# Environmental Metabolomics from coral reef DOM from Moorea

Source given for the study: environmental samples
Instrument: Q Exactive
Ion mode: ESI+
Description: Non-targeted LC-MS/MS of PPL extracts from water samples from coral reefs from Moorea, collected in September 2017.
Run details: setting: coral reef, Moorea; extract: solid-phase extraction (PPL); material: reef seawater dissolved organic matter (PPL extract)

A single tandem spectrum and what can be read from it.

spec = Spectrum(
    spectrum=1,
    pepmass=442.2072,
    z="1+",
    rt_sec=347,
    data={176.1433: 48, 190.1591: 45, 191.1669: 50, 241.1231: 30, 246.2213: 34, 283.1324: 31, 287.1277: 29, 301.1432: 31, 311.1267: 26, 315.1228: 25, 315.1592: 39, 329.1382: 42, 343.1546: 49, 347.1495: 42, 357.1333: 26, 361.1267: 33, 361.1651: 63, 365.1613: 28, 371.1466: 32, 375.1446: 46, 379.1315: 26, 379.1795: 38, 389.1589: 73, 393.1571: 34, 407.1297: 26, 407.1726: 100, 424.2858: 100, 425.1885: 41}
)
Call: Unassigned.
